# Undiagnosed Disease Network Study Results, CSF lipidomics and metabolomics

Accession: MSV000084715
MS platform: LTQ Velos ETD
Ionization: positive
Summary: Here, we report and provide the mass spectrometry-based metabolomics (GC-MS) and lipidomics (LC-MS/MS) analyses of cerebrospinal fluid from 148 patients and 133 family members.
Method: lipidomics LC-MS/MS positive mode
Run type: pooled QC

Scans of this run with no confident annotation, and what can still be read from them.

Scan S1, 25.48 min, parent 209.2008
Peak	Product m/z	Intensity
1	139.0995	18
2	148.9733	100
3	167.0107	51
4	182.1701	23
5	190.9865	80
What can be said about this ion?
Ion formula C13H25N2+; adduct and structure open. This scan alone may not settle the call. Some main peaks are unassigned, so the spectrum may be mixed.

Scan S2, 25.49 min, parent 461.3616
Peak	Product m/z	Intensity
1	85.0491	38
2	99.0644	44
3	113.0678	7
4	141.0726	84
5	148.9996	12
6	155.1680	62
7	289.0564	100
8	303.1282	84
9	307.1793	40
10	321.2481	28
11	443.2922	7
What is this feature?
Ion formula C29H49O4+; adduct and structure open. This scan alone may not settle the call. Some main peaks are unassigned, so the spectrum may be mixed.

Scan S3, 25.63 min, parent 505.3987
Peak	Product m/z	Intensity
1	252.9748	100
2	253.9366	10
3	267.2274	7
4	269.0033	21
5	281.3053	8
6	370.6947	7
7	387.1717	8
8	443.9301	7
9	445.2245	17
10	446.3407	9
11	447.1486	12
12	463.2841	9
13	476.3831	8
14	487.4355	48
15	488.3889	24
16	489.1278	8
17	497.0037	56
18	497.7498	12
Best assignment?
Tentative composition C30H53N2O4+. This scan alone may not settle the call. Some main peaks are unassigned, so the spectrum may be mixed.

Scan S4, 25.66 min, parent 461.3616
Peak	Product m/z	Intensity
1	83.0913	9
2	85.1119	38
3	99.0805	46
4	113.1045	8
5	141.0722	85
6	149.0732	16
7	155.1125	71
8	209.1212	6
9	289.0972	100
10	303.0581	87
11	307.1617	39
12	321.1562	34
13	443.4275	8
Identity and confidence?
Ion formula C29H49O4+; adduct and structure open. This scan alone may not settle the call. Some main peaks are unassigned, so the spectrum may be mixed.

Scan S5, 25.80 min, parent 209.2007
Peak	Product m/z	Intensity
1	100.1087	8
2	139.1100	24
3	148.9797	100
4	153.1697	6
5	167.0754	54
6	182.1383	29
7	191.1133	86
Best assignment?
Ion formula C13H25N2+; adduct and structure open. This scan alone may not settle the call. Some main peaks are unassigned, so the spectrum may be mixed.

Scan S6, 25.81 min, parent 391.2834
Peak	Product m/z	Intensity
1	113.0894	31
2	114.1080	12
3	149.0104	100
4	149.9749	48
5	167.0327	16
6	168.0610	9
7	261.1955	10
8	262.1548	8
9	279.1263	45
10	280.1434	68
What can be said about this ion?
Ion formula C24H39O4+; adduct and structure open. This scan alone may not settle the call. Some main peaks are unassigned, so the spectrum may be mixed.

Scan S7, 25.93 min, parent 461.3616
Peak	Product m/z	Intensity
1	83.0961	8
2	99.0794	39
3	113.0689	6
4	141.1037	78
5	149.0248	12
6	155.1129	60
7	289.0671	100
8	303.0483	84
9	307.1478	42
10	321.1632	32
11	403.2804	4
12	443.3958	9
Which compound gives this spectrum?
Tentative composition C29H49O4+. This scan alone may not settle the call. Some main peaks are unassigned, so the spectrum may be mixed.

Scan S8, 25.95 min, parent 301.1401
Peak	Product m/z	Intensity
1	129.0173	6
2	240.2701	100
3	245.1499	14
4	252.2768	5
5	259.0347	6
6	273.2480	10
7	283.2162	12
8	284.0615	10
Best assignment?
Ion formula C16H22NaO4+; adduct and structure open. Another ion of the same compound would help confirm this.

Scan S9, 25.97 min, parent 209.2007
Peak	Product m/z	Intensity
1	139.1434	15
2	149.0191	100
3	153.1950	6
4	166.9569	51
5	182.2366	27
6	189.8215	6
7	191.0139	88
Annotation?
Ion formula C13H25N2+; adduct and structure open. This scan alone may not settle the call. Some main peaks are unassigned, so the spectrum may be mixed.

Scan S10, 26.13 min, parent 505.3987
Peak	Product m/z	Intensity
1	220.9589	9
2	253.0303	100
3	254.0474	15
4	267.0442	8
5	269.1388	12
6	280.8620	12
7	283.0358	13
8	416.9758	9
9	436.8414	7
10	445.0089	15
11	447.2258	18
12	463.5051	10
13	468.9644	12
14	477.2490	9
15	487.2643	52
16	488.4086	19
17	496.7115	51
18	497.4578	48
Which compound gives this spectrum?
Likely siloxane background ion. This scan alone may not settle the call. Confidence 0.93.

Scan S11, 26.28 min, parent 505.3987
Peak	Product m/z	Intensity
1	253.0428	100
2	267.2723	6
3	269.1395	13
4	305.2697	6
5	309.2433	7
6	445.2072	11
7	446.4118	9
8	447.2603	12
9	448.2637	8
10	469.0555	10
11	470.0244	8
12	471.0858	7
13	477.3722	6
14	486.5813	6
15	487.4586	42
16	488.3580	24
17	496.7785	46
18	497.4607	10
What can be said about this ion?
Likely siloxane background ion. This scan alone may not settle the call. Confidence 0.93.

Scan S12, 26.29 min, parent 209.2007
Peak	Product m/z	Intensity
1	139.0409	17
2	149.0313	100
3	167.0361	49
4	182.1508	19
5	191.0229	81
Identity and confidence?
Ion formula C13H25N2+; adduct and structure open. This scan alone may not settle the call. Some main peaks are unassigned, so the spectrum may be mixed.

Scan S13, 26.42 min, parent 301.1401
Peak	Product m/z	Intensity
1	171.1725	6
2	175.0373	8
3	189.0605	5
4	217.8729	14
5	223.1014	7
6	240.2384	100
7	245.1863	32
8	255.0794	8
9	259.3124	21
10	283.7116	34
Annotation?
Tentative composition C16H22NaO4+. This scan alone may not settle the call.

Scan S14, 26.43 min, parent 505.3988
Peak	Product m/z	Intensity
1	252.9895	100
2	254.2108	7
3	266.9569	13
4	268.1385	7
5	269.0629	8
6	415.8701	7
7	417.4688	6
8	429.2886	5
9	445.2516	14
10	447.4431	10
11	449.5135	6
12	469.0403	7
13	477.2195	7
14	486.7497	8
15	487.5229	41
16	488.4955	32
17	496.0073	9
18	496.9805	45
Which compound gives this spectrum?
Tentative composition C30H53N2O4+. This scan alone may not settle the call. Some main peaks are unassigned, so the spectrum may be mixed.

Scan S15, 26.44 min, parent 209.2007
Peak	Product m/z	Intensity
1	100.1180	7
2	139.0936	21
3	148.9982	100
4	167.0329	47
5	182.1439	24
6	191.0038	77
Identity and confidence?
Ion formula C13H25N2+; adduct and structure open. This scan alone may not settle the call. Some main peaks are unassigned, so the spectrum may be mixed.
